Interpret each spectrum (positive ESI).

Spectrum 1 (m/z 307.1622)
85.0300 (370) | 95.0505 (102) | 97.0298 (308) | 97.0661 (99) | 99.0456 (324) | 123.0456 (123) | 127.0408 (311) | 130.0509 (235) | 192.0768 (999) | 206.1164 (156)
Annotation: Small ions: 130.0509 C5H8NO3+. RT 0.6 min.

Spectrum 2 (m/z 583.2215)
123.0442 (254) = C7H7O2+ | 139.0390 (562) = C7H7O3+ | 147.0454 (70) | 151.0396 (31) = C8H7O3+ | 165.0564 (86) | 291.0916 (270) = C8H19O11+ | 347.0981 (39) | 383.1301 (221) | 421.1753 (124) | 583.2199 (999) = C22H40NaO16+ precursor
Annotation: Likely formula C22H40O16 ([M+Na]+, ion C22H40NaO16+). This ion alone may not settle the call. Estimated probability 0.89. RT 1.5 min.

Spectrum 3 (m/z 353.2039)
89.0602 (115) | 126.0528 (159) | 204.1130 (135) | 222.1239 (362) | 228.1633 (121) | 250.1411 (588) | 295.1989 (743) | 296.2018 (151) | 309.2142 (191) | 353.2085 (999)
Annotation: Losses from the precursor: CO2 to 309.2142. Small ions: 89.0602 C4H9O2+. RT 2.0 min.

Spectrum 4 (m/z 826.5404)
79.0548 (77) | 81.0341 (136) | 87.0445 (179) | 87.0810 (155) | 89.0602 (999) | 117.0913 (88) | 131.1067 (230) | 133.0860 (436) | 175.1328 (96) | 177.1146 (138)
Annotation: Small ions: 117.0913 C6H13O2+, 89.0602 C4H9O2+, 87.0810 C5H11O+, 87.0445 C4H7O2+, 81.0341 C5H5O+, 79.0548 C6H7+. RT 3.4 min.

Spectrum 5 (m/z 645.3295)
81.0341 (129) = C5H5O+ | 85.0290 (999) = C4H5O2+ | 87.0446 (121) = C4H7O2+ | 89.0602 (320) = C4H9O2+ | 97.0288 (251) = C5H5O2+ | 99.0456 (118) | 127.0391 (435) = C6H7O3+ | 133.0860 (205) | 145.0495 (731) = C6H9O4+ | 163.0602 (183) = C6H11O5+
Annotation: Best ion formula, uncertain: C28H53O16+. This ion alone may not settle the call. Estimated probability 0.68. RT 3.9 min.

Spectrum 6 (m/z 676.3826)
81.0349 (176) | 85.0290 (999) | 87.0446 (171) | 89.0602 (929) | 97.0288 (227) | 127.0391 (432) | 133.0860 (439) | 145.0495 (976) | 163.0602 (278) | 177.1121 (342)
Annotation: Tentative formulas, best first: C40H54NO8+ (89% of fragment height). Small ions: 97.0288 C5H5O2+, 89.0602 C4H9O2+, 87.0446 C4H7O2+, 85.0290 C4H5O2+. RT 4.1 min.

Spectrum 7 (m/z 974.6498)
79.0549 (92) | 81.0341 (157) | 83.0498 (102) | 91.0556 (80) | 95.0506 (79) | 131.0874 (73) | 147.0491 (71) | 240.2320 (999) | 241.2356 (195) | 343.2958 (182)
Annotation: Small ions: 83.0498 C5H7O+, 81.0341 C5H5O+, 79.0549 C6H7+. RT 4.3 min.

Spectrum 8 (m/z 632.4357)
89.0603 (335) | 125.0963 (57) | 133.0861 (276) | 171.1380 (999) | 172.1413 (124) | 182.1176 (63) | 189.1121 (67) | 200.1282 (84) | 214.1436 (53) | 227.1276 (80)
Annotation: Tentative formulas, best first: C33H62NO10+ (92% of fragment height). The first would be C33H58O10 as [M+NH4]+. If C33H62NO10+: main product ions: 227.1276 C12H19O4+, 214.1436 C11H20NO3+, 200.1282 C10H18NO3+, 189.1121 C9H17O4+, 182.1176 C10H16NO2+, 171.1380 C10H19O2+, 125.0963 C8H13O+, 89.0603 C4H9O2+. RT 4.4 min.

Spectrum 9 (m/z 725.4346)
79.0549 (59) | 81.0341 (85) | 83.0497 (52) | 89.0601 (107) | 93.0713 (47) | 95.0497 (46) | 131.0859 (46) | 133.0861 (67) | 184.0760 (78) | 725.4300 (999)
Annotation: Small ions: 131.0859 C10H11+, 95.0497 C6H7O+, 89.0601 C4H9O2+, 83.0497 C5H7O+, 81.0341 C5H5O+, 79.0549 C6H7+. RT 4.4 min.

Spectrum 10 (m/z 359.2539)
115.0868 (999) = C5H11N2O+ | 116.0708 (254) = C5H10NO2+ | 116.0900 (63) | 133.0971 (81) | 159.0764 (40) | 226.2163 (607) = C14H28NO+ | 227.2197 (103) | 270.2422 (48) = C16H32NO2+ | 287.2689 (59) = C16H35N2O2+ | 297.2533 (101) = C17H33N2O2+
Annotation: Best ion formula, uncertain: C18H35N2O5+. This ion alone may not settle the call. Estimated probability 0.56. RT 4.4 min.

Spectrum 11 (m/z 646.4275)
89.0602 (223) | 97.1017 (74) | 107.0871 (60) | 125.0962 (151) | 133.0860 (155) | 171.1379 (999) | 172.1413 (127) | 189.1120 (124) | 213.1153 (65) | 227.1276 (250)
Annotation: Small ions: 97.1017 C7H13+, 89.0602 C4H9O2+. RT 4.6 min.

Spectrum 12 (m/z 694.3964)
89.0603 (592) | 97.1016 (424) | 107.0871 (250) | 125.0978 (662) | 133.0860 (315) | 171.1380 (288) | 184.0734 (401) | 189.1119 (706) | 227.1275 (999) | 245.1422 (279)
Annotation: Small ions: 97.1016 C7H13+, 89.0603 C4H9O2+. RT 4.7 min.

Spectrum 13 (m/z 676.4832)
87.0446 (139) = C4H7O2+ | 89.0602 (999) = C4H9O2+ | 97.1016 (82) = C7H13+ | 117.0912 (129) = C6H13O2+ | 125.0962 (143) = C8H13O+ | 133.0860 (523) | 177.1121 (168) = C8H17O4+ | 189.1120 (111) = C9H17O4+ | 201.1850 (88) = C12H25O2+ | 227.1275 (269) = C12H19O4+
Annotation: Tentatively CCCCCCCCOCCOCCOCCOCCOCCOCCOCCOCCOCCOCCOCCOCCO or a related isomer (C32H66O13, [M+NH4]+). Likely class: Organooxygen compounds. Estimated probability 0.51. RT 4.8 min.
Chance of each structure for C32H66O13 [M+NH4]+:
- CCCCCCCCOCCOCCOCCOCCOCCOCCOCCOCCOCCOCCOCCOCCO 31%
- none of these 69%

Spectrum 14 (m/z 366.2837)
81.0340 (43) = C5H5O+ | 85.0290 (999) = C4H5O2+ | 91.0395 (61) = C3H7O3+ | 95.0860 (47) = C7H11+ | 97.0288 (236) = C5H5O2+ | 99.0445 (72) = C5H7O2+ | 109.0287 (89) = C6H5O2+ | 127.0390 (341) = C6H7O3+ | 145.0495 (470) = C6H9O4+ | 163.0601 (52) = C6H11O5+
Annotation: Tentatively Lauryl glucoside, CCCCCCCCCCCCOC1OC(CO)C(O)C(O)C1O or a related isomer (C18H36O6, [M+NH4]+). Estimated probability 0.51. RT 4.9 min.
Chance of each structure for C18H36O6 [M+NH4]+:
- Lauryl glucoside, CCCCCCCCCCCCOC1OC(CO)C(O)C(O)C1O 34%
- 2-dodecan-2-yloxy-6-(hydroxymethyl)oxane-3,4,5-triol, CCCCCCCCCCC(C)OC1OC(CO)C(O)C(O)C1O 4%
- none of these 62%

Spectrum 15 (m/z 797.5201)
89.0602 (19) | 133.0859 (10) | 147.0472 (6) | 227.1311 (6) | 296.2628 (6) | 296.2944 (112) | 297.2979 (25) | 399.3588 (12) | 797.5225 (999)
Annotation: Best ion formula, uncertain: C38H78NaO15+. This ion alone may not settle the call. RT 5.2 min.

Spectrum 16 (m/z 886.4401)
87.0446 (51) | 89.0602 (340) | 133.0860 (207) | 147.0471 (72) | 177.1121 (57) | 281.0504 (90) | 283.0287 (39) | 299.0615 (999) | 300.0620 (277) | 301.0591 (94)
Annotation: Likely siloxane background ion. Estimated probability 0.95. RT 5.5 min.

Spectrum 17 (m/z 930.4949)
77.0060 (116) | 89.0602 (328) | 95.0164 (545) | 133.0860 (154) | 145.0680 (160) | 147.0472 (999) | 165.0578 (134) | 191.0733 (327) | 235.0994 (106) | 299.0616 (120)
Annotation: Small ions: 89.0602 C4H9O2+. RT 6.0 min.

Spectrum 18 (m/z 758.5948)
85.1017 (746) = C6H13+ | 87.0446 (198) = C4H7O2+ | 89.0602 (999) = C4H9O2+ | 95.0163 (172) | 117.0912 (240) = C6H13O2+ | 133.0860 (561) | 147.0471 (209) | 177.1120 (227) = C8H17O4+ | 633.4544 (797) | 634.4580 (368)
Annotation: Likely formula C39H80O12 ([M+NH4]+, ion C39H84NO12+). Estimated probability 0.87. RT 6.1 min.
Chance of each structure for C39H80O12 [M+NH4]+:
- CCCCCCCCCCCCOCC(C)OCC(C)OCC(C)OCC(C)OCC(C)OCCOCCOCCOCCOCCOCCO 15%
- CCCCCCCCCCCCCCOCC(C)OCC(C)OCC(C)OCCOCCOCCOCCOCCOCCOCCOCCO (in silico) 5%
- none of these 80%

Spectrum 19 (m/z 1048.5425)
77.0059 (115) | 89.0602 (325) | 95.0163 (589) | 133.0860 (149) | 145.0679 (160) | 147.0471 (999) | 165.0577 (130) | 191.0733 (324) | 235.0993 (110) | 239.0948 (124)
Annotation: Small ions: 89.0602 C4H9O2+. RT 6.2 min.

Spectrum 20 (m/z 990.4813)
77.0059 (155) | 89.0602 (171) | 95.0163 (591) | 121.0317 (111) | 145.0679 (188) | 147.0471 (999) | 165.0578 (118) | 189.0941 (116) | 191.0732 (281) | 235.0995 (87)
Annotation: Small ions: 89.0602 C4H9O2+. RT 6.6 min.

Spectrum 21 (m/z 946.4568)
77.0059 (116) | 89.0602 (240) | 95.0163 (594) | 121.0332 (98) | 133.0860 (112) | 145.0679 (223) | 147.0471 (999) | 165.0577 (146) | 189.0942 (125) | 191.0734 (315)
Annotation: Small ions: 89.0602 C4H9O2+. RT 6.6 min.

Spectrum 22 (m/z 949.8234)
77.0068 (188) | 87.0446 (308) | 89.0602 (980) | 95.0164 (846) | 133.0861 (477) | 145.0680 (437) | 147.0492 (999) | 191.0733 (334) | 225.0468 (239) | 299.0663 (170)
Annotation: Small ions: 89.0602 C4H9O2+, 87.0446 C4H7O2+. RT 7.2 min.

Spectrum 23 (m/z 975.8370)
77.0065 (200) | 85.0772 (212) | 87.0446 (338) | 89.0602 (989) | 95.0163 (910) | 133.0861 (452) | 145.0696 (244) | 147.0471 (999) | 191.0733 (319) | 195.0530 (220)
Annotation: Best ion formula, uncertain: C59H111N2O8+. This ion alone may not settle the call. RT 7.3 min.

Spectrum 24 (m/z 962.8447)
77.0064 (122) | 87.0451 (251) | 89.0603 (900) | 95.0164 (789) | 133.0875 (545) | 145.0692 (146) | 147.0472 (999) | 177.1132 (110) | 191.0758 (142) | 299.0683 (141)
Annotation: Small ions: 89.0603 C4H9O2+. RT 7.5 min.

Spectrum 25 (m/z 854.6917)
87.0455 (141) | 89.0602 (434) | 95.0165 (278) | 117.0915 (127) = C6H13O2+ | 133.0858 (236) | 145.0700 (98) | 147.0471 (374) | 255.2356 (113) | 283.2630 (999) = C18H35O2+ | 284.2665 (217)
Annotation: Best ion formula, uncertain: C46H96NO12+. This spectrum alone may not be enough to confirm it. Estimated probability 0.53. RT 7.5 min.
Chance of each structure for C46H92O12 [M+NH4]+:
- CCCCCCCCCCCCCC(=O)OCCOCCOCCOCCOCCOCCOCCOCCOCCOCCOCCCCCCCCCCCC (in silico) 7%
- CCCCCCCCCCCCCCOCCOCCOCCOCCOCCOCCOCCOCCOCCOCCOC(=O)CCCCCCCCCCC (in silico) 3%
- none of these 90%

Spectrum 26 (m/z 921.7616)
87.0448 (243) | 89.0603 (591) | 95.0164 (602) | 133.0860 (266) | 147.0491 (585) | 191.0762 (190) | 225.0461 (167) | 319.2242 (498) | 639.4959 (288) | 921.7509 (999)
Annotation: Small ions: 89.0603 C4H9O2+, 87.0448 C4H7O2+. RT 7.7 min.

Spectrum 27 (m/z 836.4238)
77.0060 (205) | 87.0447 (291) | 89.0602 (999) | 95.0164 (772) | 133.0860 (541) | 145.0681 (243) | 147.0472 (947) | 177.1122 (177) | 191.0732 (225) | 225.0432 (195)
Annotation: Small ions: 89.0602 C4H9O2+, 87.0447 C4H7O2+. RT 7.7 min.

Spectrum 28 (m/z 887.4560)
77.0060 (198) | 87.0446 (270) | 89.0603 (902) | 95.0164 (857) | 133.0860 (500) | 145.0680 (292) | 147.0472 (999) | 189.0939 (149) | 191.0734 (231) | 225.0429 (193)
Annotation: Small ions: 89.0603 C4H9O2+, 87.0446 C4H7O2+. RT 7.7 min.

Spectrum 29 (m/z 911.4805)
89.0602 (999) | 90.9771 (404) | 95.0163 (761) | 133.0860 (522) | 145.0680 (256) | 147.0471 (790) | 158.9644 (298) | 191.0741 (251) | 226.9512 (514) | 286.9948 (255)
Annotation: Small ions: 89.0602 C4H9O2+. RT 7.7 min.

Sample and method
Listed for the study as a whole: Homo sapiens, environmental samples
Mass spectrometer: Orbitrap (Q-Exactive)
Preparation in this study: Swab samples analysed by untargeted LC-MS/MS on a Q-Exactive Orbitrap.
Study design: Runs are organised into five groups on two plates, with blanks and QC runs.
Sample: material: swab
Repository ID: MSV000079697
